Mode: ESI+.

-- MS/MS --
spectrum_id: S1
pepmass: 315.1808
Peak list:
110.065	78
119.051	65
120.078	144 C8H10N+
126.054	124 C6H8NO2+
130.066	999 C9H8N+
131.068	223
136.080	83
141.074	76
149.064	194
153.061	83
154.099	79
160.073	75
165.065	67 C8H9N2O2+
167.082	104 C8H11N2O2+
169.097	371 C8H13N2O2+
170.059	113 C11H8NO+
171.075	90
172.093	79
178.122	88 C11H16NO+
186.088	86
186.121	155
192.043	66
194.088	69
199.089	78
203.104	84
204.082	75
209.096	86 C15H13O+
213.124	157
221.101	84 C10H13N4O2+ loss of C7H10
236.098	81
253.155	98
255.099	96
269.154	82
273.167	68 C15H21N4O+ loss of C2H2O
298.152	173 C17H20N3O2+ loss of NH3
315.179	152 C17H23N4O2+ (precursor)
Interpretation: Likely formula C17H22N4O2 ([M+H]+, ion C17H23N4O2+). This scan alone may not settle the call. Estimated probability 0.80. Eluted at 0.8 min.

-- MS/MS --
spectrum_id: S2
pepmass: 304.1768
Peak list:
91.057	45
98.059	167 C5H8NO+
120.080	69 C8H10N+
121.084	62
130.066	92 C9H8N+
135.057	41
136.069	41
144.077	41 C5H10N3O2+
146.058	78
150.100	43 C8H12N3+
162.054	70 C9H8NO2+
172.076	51 C11H10NO+
172.112	109 C12H14N+
173.094	66
173.114	62
175.086	200 C10H11N2O+
178.097	64 C9H12N3O+
188.070	104 C11H10NO2+
200.107	319 C13H14NO+
201.109	56
203.079	47
217.134	959 C13H17N2O+ loss of C2H5N3O
218.142	81
224.101	45
244.138	76
245.128	999 C14H17N2O2+ loss of CH5N3
246.130	249
304.176	194 C15H22N5O2+ (precursor)
Interpretation: Likely N=C(N)NCCCC1NC(=O)C(Cc2ccccc2)NC1=O or a close isomer (C15H21N5O2, [M+H]+). Estimated probability 0.77. Eluted at 0.8 min.
Candidates for C15H21N5O2 [M+H]+, with the chance of each: N=C(N)NCCCC1NC(=O)C(Cc2ccccc2)NC1=O: 77%; something else: 23%

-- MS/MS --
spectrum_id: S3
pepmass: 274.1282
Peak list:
94.067	167
99.068	136
110.062	252
111.041	139
112.077	219 C6H10NO+
122.096	193 C8H12N+
127.061	237
128.071	514 C6H10NO2+
130.066	158 C9H8N+
132.079	198 C9H10N+
136.075	335 C8H10NO+
136.113	160 C9H14N+
137.081	148 C5H13O4+
138.090	157 C8H12NO+
140.070	204 C7H10NO2+
146.091	215
150.090	775 C9H12NO+
151.095	126
154.086	302 C8H12NO2+
160.074	160 C10H10NO+
164.073	154
164.110	168
165.109	136
166.086	213 C9H12NO2+
174.091	372 C11H12NO+
178.086	899 C10H12NO2+ loss of C2H8O4
184.096	141 C9H14NO3+ loss of C3H6O3
192.101	999 C11H14NO2+ loss of CH6O4
196.095	391 C10H14NO3+ loss of C2H6O3
210.112	347 C11H16NO3+ loss of CH2O2 + H2O
211.088	219
220.095	193 C12H14NO3+ loss of 3 H2O
221.099	175 C9H17O6+ loss of C3H3N
238.107	204 C12H16NO4+ loss of 2 H2O
257.092	321
260.077	190
Interpretation: Likely formula C12H19NO6 ([M+H]+, ion C12H20NO6+). Estimated probability 0.78. Eluted at 0.9 min.
Candidates for C12H19NO6 [M+H]+, with the chance of each: CC(=O)C(CCC(=O)O)NC(CCC(=O)O)C(C)=O (in silico): 7%; Mycosporine-GABA, COC1=C(NCCCC(=O)O)CC(O)(CO)CC1=O: 6%; something else: 87%

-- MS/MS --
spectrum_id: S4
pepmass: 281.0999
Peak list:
118.062	41
119.035	144
120.081	52
126.097	55
131.061	81 C8H7N2+
132.080	57
136.062	999 C5H6N5+
137.046	54 C5H5N4O+
137.062	90
138.090	48
147.095	41
148.119	40
150.125	44
151.086	49 C8H11N2O+
154.083	41
154.096	50
160.072	42 C5H10N3O3+
162.040	699 C6H4N5O+
163.041	104
163.086	40
164.071	56
172.109	45
175.122	46
183.111	62
188.073	60
189.102	137
217.070	41
235.110	68
235.152	47
237.126	49
279.133	190
Interpretation: Likely formula C10H12N6O4 ([M+H]+, ion C10H13N6O4+). This scan alone may not settle the call. Estimated probability 0.83. Eluted at 0.9 min.
Candidates for C10H12N6O4 [M+H]+, with the chance of each: 3-hydroxy-2-(7H-purin-6-ylcarbamoylamino)butanoic acid, CC(O)C(NC(=O)Nc1ncnc2nc[nH]c12)C(=O)O: 19%; 5-(6-aminopurin-9-yl)-3,4-dihydroxyoxolane-2-carboxamide, NC(=O)C1OC(n2cnc3c(N)ncnc32)C(O)C1O: 5%; something else: 76%

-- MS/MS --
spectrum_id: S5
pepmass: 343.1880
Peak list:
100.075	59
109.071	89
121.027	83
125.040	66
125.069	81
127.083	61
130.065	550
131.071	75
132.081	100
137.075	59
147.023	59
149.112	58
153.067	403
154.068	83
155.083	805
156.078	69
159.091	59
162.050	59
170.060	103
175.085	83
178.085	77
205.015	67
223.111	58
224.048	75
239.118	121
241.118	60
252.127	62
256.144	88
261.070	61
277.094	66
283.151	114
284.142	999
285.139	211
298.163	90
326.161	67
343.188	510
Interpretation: Tentative composition C17H23N6O2+. This scan alone may not settle the call. Eluted at 1.0 min.

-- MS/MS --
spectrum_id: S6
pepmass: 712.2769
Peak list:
126.055	111 C6H8NO2+
127.059	53
138.055	999 C7H8NO2+
139.056	71
168.066	591 C8H10NO3+
186.077	77 C8H12NO4+
204.086	170 C8H14NO5+
276.107	140 C11H18NO7+
419.167	318 C17H27N2O10+
420.168	65
Interpretation: Likely formula C28H45N3O18 ([M+H]+, ion C28H46N3O18+). Estimated probability 0.70. Eluted at 1.0 min.

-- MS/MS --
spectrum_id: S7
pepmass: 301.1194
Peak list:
86.102	48
93.054	38 C3H9O3+
96.045	42 C5H6NO+
133.074	37 C8H9N2+
137.045	381
138.068	36
139.090	39
142.085	98 C7H12NO2+
144.082	37 C10H10N+
144.099	36
145.033	154
148.072	56
155.117	43
163.040	73 C9H7O3+
170.056	46
173.989	35
174.090	37 C11H12NO+
175.088	60
176.116	41
177.067	57 C9H9N2O2+
181.098	62
184.084	39
193.117	37
196.076	67 C13H10NO+
197.123	54
207.100	59 C12H15O3+ loss of C4H2N2O
212.089	57 C10H14NO4+ loss of C6H3N
215.084	51
218.099	40
235.121	37
240.054	36
254.078	62 C15H12NO3+ loss of CH5NO
255.114	151 C15H15N2O2+ loss of CH2O2
255.172	90
257.118	39
301.117	999 C16H17N2O4+ (precursor)
Interpretation: Tentative composition C16H17N2O4+. This scan alone may not settle the call. Estimated probability 0.68. Eluted at 1.3 min.

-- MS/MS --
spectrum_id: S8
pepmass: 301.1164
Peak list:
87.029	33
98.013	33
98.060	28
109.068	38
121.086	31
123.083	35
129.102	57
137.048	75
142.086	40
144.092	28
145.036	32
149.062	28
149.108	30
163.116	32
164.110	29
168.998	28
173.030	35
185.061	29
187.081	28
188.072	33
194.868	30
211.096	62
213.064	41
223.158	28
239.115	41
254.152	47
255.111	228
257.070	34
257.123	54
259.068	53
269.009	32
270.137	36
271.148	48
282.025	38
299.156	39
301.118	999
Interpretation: Tentative composition C16H17N2O4+. Eluted at 1.3 min.

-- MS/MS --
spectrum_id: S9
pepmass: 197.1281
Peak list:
80.051	90 C5H6N+
84.079	76 C5H10N+
94.065	63 C6H8N+
105.070	71 C8H9+ loss of C2H8N2O2
106.065	54 C7H8N+ loss of C3H9NO2
118.065	47 C8H8N+ loss of C2H9NO2
119.072	90
132.083	126
133.088	77
134.096	999 C9H12N+ loss of CH5NO2
135.101	112
150.000	47
157.065	51
Interpretation: Likely formula C10H16N2O2 ([M+H]+, ion C10H17N2O2+). Estimated probability 0.81. Eluted at 1.3 min.

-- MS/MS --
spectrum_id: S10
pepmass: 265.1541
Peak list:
84.080	57 C5H10N+
91.050	86 C2H7N2O2+
103.053	389 C8H7+
115.054	50 C9H7+
117.060	54
118.040	51
119.062	60
120.081	999 C8H10N+
121.083	197
123.057	68 C6H7N2O+
131.058	52
136.073	74
139.134	51
140.011	58
141.071	62 C11H9+
145.103	68
148.079	57
149.064	79
157.075	54
161.054	121
162.062	83
163.099	84
164.103	85
165.023	61
168.112	72
171.066	57
173.105	69 C11H13N2+ loss of C3H8O3
179.002	50
186.080	76
189.073	81
194.084	67
210.059	50
218.047	62
221.127	228 C12H17N2O2+ loss of C2H4O
222.127	65
248.045	96
Interpretation: [M+H]+ of C14H20N2O3; a weak lead is Phenylalanylvaline, CC(C)C(NC(=O)C(N)Cc1ccccc1)C(=O)O or something close to it. Class: Carboxylic acids and derivatives. Estimated probability 0.56. Eluted at 1.4 min.

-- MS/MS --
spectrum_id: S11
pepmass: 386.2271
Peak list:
84.058	49
97.067	53
98.000	49
110.072	422 C5H8N3+
112.077	51
118.064	61 C8H8N+
125.071	54 C6H9N2O+
129.108	55
130.071	74
138.064	56 C6H8N3O+
156.075	328 C6H10N3O2+
157.013	67 C6H5O5+
157.967	63
165.110	54
188.071	52 C11H10NO2+
193.072	60
214.089	49
221.988	50
251.014	58
255.123	56 C13H19O5+
258.094	54 C11H16NO6+
260.140	50
264.082	65
269.022	54
272.052	50
321.201	54 C14H29N2O6+ loss of C4H3N
322.141	51
322.221	51
325.185	88
327.076	56
339.164	74
340.223	479 C17H30N3O4+ loss of CH2O2
341.217	91
342.236	62 C17H32N3O4+ loss of CO2
344.105	54
386.230	999 C18H32N3O6+ (precursor)
Interpretation: Tentative composition C18H32N3O6+. This scan alone may not settle the call. Estimated probability 0.70. Eluted at 1.6 min.

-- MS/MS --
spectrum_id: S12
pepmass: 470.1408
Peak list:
110.071	50 C5H8N3+
120.045	56 C7H6NO+
129.103	45 C6H13N2O+
176.057	232
295.094	999
296.094	113
313.104	206
Interpretation: Tentative composition C20H20N7O7+. Estimated probability 0.59. Eluted at 1.8 min.
Candidates for C20H19N7O7 [M+H]+, with the chance of each: N=c1nc(O)c2nc(CN(C=O)c3ccc(C(=O)NC(CCC(=O)O)C(=O)O)cc3)cnc2[nH]1: 15%; Nc1nc2ncc(CNc3ccc(C(=O)NC(CCC(=O)OC=O)C(=O)O)cc3)nc2c(=O)[nH]1: 6%; Nc1nc2ncc(CNc3ccc(C(=O)N(C=O)C(CCC(=O)O)C(=O)O)cc3)nc2c(=O)[nH]1: 4%; Nc1nc2ncc(CNc3ccc(C(=O)NC(CC(C=O)C(=O)O)C(=O)O)cc3)nc2c(=O)[nH]1: 4%; CC(=O)N(C(=O)c1ccc(NCc2cnc3nc(N)[nH]c(=O)c3n2)cc1)C(CC(=O)O)C(=O)O: 3%; something else: 68%

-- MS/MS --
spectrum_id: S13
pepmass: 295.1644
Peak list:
89.005	45
96.047	79
97.080	42
107.057	44
132.067	55 C5H10NO3+
133.076	295 C8H9N2+
136.086	40
146.096	40 C10H12N+
150.079	177
158.059	65 C10H8NO+
159.058	47
162.094	46
177.090	41 C11H13O2+
179.070	66 C10H11O3+
191.066	43
195.041	40 C8H7N2O4+
195.113	999 C10H15N2O2+
196.118	109
197.124	61
202.081	40
222.136	47
249.155	74
251.971	46
252.124	59 C13H18NO4+ loss of C2H5N
258.084	43
293.148	55
295.163	776 C15H23N2O4+ (precursor)
Interpretation: Tentative composition C15H23N2O4+. This scan alone may not settle the call. Estimated probability 0.72. Eluted at 2.0 min.

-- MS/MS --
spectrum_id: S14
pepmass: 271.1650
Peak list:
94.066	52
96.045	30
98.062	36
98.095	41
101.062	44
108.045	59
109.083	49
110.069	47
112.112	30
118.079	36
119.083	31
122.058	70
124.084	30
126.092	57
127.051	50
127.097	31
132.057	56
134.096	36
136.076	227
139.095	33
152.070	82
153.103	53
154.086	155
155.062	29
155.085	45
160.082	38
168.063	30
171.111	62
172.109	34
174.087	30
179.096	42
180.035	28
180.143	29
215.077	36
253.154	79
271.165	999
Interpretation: Precursor loses H2O to 253.154. Small ions: 153.103 C8H13N2O+, 112.112 C7H14N+, 98.095 C6H12N+, 94.066 C6H8N+. Tentative formulas, best first: C13H23N2O4+, score 0.29. Eluted at 2.0 min.

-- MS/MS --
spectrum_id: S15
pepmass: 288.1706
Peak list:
112.108	49
128.067	63
129.069	95 C10H9+
132.078	55
136.077	49
144.080	135 C10H10N+
152.067	48
156.080	912 C11H10N+
157.083	103
160.072	40
167.077	83
168.080	524 C12H10N+
169.080	125
170.085	64
183.091	999 C12H11N2+
184.094	197
185.106	82 C12H13N2+
207.070	41
229.099	289
230.096	41
Interpretation: Tentative composition C16H22N3O2+. Estimated probability 0.62. Eluted at 2.0 min.

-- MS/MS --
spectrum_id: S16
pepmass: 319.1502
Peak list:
98.068	71
124.075	61 C7H10NO+
126.067	76
130.073	105
132.081	116 C9H10N+
137.055	64
140.080	172
143.114	88
150.052	89
151.062	206 C6H7N4O+
162.054	62 C9H8NO2+
175.059	62
176.069	95 C10H10NO2+
182.059	64
187.091	75
193.112	63
203.049	73
221.071	65
227.078	61
229.066	73
230.092	176 C12H12N3O2+ loss of C2H7N3O
231.077	197 C12H11N2O3+ loss of C2H8N4
233.142	149
234.092	66
241.045	83
244.951	66
259.119	484 C13H15N4O2+ loss of CH4N2O
272.072	72
277.132	999
278.135	159
284.112	263 C14H14N5O2+ loss of H2O + NH3
299.106	73
299.129	64
302.125	342 C14H16N5O3+ loss of NH3
302.198	61
303.124	71
Interpretation: Tentative composition C14H19N6O3+. This scan alone may not settle the call. Estimated probability 0.68. Eluted at 2.0 min.

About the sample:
Sample origin: Mus musculus
Acquired on: impact
Study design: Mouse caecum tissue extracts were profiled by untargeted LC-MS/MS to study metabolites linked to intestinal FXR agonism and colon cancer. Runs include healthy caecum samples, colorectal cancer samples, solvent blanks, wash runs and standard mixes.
Health: healthy
Method: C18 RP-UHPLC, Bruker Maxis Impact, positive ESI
Material: caecum tissue
Extract: methanol-water (1:1)
Data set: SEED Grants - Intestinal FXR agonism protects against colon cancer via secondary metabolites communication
Tags: SEED Grants, Mouse, GNPS, Metabolomics
Accession: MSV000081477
